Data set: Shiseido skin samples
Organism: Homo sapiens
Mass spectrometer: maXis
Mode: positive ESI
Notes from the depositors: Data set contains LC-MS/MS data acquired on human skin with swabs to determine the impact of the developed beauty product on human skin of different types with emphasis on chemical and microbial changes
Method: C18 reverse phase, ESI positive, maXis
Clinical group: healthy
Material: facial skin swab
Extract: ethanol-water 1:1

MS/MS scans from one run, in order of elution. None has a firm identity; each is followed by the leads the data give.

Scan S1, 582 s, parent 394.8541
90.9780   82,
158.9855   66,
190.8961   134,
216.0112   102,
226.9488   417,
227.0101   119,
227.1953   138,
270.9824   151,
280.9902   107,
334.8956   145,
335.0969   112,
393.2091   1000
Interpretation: Likely inorganic or metal-containing ion. This scan alone may not settle the call. Estimated probability 0.71.

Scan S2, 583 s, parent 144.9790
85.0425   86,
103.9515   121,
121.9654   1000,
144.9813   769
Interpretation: Likely inorganic or metal-containing ion. This scan alone may not settle the call. Estimated probability 0.65.

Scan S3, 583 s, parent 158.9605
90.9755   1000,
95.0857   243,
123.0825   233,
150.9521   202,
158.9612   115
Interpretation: Likely inorganic or metal-containing ion. This scan alone may not settle the call. Estimated probability 0.74.

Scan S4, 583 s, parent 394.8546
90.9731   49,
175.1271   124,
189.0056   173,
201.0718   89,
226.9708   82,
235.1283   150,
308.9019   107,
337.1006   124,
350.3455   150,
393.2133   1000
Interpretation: Likely inorganic or metal-containing ion. This scan alone may not settle the call. Estimated probability 0.75.

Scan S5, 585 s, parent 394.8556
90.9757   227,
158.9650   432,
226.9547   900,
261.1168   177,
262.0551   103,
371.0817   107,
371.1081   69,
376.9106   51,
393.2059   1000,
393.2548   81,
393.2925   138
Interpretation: Likely inorganic or metal-containing ion. This scan alone may not settle the call. Estimated probability 0.78.

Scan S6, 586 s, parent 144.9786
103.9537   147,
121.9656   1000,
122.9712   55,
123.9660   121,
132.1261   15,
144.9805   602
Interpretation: Likely inorganic or metal-containing ion. This scan alone may not settle the call. Estimated probability 0.78.

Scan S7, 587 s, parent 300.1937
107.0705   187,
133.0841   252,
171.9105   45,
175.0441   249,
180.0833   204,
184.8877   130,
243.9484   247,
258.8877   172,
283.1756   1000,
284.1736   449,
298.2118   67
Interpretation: Best ion formula, uncertain: C19H26NO2+. This scan alone may not settle the call. Much of the strong signal is not assigned to this ion.

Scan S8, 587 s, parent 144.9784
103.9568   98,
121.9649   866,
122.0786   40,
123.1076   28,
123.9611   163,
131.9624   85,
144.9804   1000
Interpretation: Likely inorganic or metal-containing ion. Estimated probability 0.80.

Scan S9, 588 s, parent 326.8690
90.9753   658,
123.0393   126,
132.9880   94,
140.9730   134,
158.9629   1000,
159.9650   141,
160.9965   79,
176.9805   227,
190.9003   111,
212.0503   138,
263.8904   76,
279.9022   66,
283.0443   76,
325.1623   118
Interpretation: Likely inorganic or metal-containing ion. This scan alone may not settle the call. Estimated probability 0.63.

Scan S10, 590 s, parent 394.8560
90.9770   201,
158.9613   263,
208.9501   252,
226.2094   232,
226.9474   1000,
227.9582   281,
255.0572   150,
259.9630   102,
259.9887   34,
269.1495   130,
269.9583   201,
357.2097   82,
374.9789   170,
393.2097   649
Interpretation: Likely inorganic or metal-containing ion. Estimated probability 0.80.

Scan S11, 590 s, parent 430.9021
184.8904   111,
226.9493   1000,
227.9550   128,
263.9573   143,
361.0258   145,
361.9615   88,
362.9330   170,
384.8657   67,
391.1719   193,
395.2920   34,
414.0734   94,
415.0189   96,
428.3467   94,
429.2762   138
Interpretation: Likely inorganic or metal-containing ion. This scan alone may not settle the call. Estimated probability 0.57.

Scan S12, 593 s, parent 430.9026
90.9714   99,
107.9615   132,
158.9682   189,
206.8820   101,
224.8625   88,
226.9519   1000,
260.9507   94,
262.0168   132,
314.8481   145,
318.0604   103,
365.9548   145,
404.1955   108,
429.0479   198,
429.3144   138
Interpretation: Likely inorganic or metal-containing ion. This scan alone may not settle the call. Estimated probability 0.64.

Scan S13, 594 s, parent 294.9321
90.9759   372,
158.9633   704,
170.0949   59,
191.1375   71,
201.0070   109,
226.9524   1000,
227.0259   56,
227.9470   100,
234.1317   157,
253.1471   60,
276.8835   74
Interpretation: Likely inorganic or metal-containing ion. Estimated probability 0.80.

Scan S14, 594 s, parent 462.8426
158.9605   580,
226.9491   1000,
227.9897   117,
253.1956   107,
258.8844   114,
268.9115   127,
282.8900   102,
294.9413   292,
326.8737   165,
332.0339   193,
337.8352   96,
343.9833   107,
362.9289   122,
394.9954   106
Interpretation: Likely inorganic or metal-containing ion. This scan alone may not settle the call. Estimated probability 0.65.

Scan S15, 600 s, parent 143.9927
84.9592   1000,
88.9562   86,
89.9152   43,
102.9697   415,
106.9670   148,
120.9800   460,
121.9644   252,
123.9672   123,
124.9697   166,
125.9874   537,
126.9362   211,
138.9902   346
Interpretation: Likely inorganic or metal-containing ion. Estimated probability 0.80.
